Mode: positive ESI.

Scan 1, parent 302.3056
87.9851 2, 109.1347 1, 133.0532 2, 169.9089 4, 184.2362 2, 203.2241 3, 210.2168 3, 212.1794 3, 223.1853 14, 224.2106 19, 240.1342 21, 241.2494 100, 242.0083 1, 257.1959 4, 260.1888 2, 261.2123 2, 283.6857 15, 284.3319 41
Ion formula C18H40NO2+; adduct and structure open. Much of the strong signal is not assigned to this ion. It comes off at 516 s.

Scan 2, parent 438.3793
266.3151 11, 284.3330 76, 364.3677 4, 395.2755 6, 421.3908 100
Tentative composition C23H52NO6+. A better scan would help confirm this. Much of the strong signal is not assigned to this ion. It comes off at 508 s.

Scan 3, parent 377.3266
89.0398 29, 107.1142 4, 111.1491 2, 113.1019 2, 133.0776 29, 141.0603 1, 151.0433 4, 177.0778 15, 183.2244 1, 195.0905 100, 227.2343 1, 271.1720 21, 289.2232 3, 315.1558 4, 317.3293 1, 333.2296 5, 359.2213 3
Ion formula C21H45O5+; adduct and structure open. A better scan would help confirm this. Much of the strong signal is not assigned to this ion. It comes off at 518 s.

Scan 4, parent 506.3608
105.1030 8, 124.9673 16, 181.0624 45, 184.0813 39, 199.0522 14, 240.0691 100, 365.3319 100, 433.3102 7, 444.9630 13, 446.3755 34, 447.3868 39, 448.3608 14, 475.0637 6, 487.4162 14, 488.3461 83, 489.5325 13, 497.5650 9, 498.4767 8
Tentative composition C26H53NO6P+. It comes off at 509 s.

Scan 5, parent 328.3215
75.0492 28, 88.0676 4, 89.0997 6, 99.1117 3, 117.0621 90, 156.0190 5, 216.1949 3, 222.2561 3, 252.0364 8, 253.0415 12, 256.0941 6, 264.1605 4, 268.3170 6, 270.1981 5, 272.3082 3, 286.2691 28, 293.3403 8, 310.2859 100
Ion formula C20H42NO2+; adduct and structure open. A better scan would help confirm this. Much of the strong signal is not assigned to this ion. It comes off at 506 s.

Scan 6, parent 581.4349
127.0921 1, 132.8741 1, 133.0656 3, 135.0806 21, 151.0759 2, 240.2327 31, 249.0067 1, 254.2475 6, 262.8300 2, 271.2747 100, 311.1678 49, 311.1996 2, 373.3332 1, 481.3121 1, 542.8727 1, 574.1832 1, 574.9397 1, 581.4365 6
Tentative formulas, best first: C33H61N2O4S+ (score 0.12, explains 82%). By mass alone: 135.0806 C9H11O+. It comes off at 532 s.

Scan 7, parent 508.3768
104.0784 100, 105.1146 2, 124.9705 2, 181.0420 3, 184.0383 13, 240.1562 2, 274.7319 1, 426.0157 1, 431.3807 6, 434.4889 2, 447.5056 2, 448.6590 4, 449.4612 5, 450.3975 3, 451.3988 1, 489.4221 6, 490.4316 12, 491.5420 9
Tentative composition C26H55NO6P+. Much of the strong signal is not assigned to this ion. It comes off at 513 s.

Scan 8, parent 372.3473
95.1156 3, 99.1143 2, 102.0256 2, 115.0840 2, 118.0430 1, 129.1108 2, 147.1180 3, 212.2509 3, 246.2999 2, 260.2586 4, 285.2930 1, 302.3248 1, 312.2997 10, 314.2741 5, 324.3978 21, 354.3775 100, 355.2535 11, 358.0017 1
Tentative composition C22H46NO3+. Much of the strong signal is not assigned to this ion. It comes off at 517 s.

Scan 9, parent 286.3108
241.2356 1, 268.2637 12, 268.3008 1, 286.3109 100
Tentative composition C18H40NO+. A better scan would help confirm this. It comes off at 538 s.

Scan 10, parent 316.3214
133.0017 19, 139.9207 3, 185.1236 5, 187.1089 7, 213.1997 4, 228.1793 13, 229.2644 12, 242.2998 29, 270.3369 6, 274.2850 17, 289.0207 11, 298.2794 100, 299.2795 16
Tentative composition C19H42NO2+. Much of the strong signal is not assigned to this ion. It comes off at 534 s.

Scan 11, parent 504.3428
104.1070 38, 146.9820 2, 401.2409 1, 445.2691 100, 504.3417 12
Tentatively the lipid LPC O-16:0 (C24H52NO6P, [M+Na]+). It comes off at 504 s.
Fragment ions: 504.3417: C24H52NNaO6P+ precursor; 445.2691: C21H43NaO6P+ (C3H9N lost); 104.1070: C5H14NO+

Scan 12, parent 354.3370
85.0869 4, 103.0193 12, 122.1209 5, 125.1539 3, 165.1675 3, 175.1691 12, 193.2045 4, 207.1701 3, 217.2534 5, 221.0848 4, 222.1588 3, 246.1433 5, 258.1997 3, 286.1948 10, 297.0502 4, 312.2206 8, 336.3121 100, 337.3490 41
Tentative composition C22H44NO2+. Much of the strong signal is not assigned to this ion. It comes off at 511 s.

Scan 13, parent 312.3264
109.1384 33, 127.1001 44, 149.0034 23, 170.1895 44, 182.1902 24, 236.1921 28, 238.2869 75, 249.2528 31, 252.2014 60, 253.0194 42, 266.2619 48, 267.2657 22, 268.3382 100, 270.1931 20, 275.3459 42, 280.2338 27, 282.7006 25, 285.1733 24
Tentative composition C20H42NO+. Much of the strong signal is not assigned to this ion. It comes off at 512 s.

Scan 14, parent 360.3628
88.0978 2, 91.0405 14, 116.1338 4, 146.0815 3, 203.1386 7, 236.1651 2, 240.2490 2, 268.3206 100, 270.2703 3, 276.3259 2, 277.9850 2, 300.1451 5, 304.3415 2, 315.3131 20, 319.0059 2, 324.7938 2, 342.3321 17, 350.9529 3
Ion formula C25H46N+; adduct and structure open. A better scan would help confirm this. Much of the strong signal is not assigned to this ion. It comes off at 545 s.

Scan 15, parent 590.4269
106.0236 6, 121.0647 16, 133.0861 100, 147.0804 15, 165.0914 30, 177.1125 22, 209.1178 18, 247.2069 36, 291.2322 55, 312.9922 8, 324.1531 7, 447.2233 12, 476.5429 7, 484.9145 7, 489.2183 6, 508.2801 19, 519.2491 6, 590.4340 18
Tentatively CCCCCCCCCc1ccc(OCCOCCOCCOCCOCCOCCOCCOCCO)cc1 or a related isomer (C31H56O9, [M+NH4]+). It comes off at 529 s.
Fragment ions: 590.4340: C31H60NO9+ precursor; 291.2322: C19H31O2+; 247.2069: C17H27O+; 209.1178: C12H17O3+; 165.0914: C10H13O2+; 147.0804: C10H11O+; 121.0647: C8H9O+
Structure candidates for C31H56O9 [M+NH4]+, most likely first: CCCCCCCCCc1ccc(OCCOCCOCCOCCOCCOCCOCCOCCO)cc1, p=0.33; CCC(C)CCC(CC)c1ccc(OCCOCCOCCOCCOCCOCCOCCOCCO)cc1, p=0.04; CCCCCCC(C)(C)c1ccc(OCCOCCOCCOCCOCCOCCOCCOCCO)cc1, p=0.04; CCCCC(CCCC)c1ccc(OCCOCCOCCOCCOCCOCCOCCOCCO)cc1, p=0.03; not listed, p=0.56

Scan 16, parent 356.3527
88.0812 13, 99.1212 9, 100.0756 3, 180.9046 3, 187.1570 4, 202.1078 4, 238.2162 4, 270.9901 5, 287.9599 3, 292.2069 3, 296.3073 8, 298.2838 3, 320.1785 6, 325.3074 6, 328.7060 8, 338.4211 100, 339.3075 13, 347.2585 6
Tentative composition C22H46NO2+. Much of the strong signal is not assigned to this ion. It comes off at 523 s.

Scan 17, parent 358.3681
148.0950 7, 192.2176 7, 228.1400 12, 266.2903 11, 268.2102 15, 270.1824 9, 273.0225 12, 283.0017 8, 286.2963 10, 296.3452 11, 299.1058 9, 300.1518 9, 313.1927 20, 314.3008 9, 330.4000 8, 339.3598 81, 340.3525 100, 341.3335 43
Tentative composition C22H48NO2+. It comes off at 539 s.

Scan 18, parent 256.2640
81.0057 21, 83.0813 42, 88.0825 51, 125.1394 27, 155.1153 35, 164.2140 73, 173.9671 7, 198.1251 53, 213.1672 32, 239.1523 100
Tentative composition C16H34NO+. A better scan would help confirm this. Much of the strong signal is not assigned to this ion. It comes off at 542 s.

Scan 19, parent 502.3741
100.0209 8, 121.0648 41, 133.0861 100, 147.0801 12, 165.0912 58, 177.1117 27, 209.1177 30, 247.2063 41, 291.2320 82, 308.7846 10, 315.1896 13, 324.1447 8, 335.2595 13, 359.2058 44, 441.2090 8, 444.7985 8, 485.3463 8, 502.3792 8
Tentatively CCCCCCCCCc1ccc(OCCOCCOCCOCCOCCOCCO)cc1 or a related isomer (C27H48O7, [M+NH4]+). Class: Benzene and substituted derivatives. It comes off at 528 s.
Fragment ions: 502.3792: C27H52NO7+ precursor; 485.3463: C27H49O7+ (NH3 lost); 359.2058: C18H31O7+ (C9H21N lost); 247.2063: C17H27O+; 209.1177: C12H17O3+; 165.0912: C10H13O2+; 147.0801: C10H11O+; 121.0648: C8H9O+
Structure candidates for C27H48O7 [M+NH4]+, most likely first: CCCCCCCCCc1ccc(OCCOCCOCCOCCOCCOCCO)cc1, p=0.37; CCCCCCC(C)(C)c1ccc(OCCOCCOCCOCCOCCOCCO)cc1, p=0.29; CCC(C)CCC(CC)c1ccc(OCCOCCOCCOCCOCCOCCO)cc1, p=0.04; not listed, p=0.30

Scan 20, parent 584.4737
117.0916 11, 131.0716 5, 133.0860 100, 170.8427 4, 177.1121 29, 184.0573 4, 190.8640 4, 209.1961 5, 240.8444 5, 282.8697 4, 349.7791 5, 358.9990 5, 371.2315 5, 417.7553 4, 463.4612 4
Tentatively CCCCCCCCCCCCCCOCCOCCOCCOCCOCCOCCOCCOCCO or a related isomer (C30H62O9, [M+NH4]+). Class: Organooxygen compounds. A better scan would help confirm this. It comes off at 527 s.
Fragment ions: 177.1121: C8H17O4+; 133.0860: C6H13O3+; 117.0916: C6H13O2+
Structure candidates for C30H62O9 [M+NH4]+, most likely first: CCCCCCCCCCCCCCOCCOCCOCCOCCOCCOCCOCCOCCO, p=0.54; not listed, p=0.46

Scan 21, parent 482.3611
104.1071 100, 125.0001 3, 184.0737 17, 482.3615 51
Probably LPC O-16:0, C24H52NO6P, as [M+H]+. It comes off at 505 s.
Fragment ions: 482.3615: C24H53NO6P+ precursor; 184.0737: C5H15NO4P+; 104.1071: C5H14NO+

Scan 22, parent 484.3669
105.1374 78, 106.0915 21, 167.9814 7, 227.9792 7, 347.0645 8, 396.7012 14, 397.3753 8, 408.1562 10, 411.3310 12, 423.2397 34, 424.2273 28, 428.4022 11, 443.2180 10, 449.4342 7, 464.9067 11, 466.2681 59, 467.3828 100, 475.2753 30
Tentative composition C24H53NO6P+. The selected precursor is its M+2 isotope peak. It comes off at 509 s.

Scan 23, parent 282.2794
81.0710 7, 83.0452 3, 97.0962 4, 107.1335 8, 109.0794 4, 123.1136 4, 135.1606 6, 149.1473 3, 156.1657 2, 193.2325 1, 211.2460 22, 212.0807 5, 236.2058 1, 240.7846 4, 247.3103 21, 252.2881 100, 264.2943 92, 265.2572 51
Tentative composition C18H36NO+. Much of the strong signal is not assigned to this ion. It comes off at 504 s.

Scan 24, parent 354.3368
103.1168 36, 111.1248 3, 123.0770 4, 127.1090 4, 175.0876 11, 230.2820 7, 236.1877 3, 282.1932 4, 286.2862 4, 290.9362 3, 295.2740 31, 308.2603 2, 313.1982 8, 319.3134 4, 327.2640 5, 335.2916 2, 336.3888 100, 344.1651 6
Tentative composition C22H44NO2+. A better scan would help confirm this. Much of the strong signal is not assigned to this ion. It comes off at 531 s.

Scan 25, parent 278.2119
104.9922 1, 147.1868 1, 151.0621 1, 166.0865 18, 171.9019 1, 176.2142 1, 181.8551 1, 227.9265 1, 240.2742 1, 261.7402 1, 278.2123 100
Likely formula C17H27NO2 ([M+H]+, ion C17H28NO2+). A better scan would help confirm this. It comes off at 501 s.
Fragment ions: 278.2123: C17H28NO2+ precursor; 166.0865: C9H12NO2+ (C8H16 lost)
Structure candidates for C17H27NO2 [M+H]+, most likely first: 2-Ethylhexyl 4-(dimethylamino)benzoate, CCCCC(CC)COC(=O)c1ccc(N(C)C)cc1, p=0.31; octyl 4-(dimethylamino)benzoate, CCCCCCCCOC(=O)c1ccc(N(C)C)cc1, p=0.03; not listed, p=0.66

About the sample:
Organism or sample type: Homo sapiens
Acquired on: LTQ Orbitrap Velos
Preparation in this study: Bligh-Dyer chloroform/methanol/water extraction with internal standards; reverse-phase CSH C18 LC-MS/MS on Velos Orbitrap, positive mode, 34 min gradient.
Sample: strain: HEK293T; material: cells; time: 48 h; treatment: viral protein NSP8 plasmid
Title: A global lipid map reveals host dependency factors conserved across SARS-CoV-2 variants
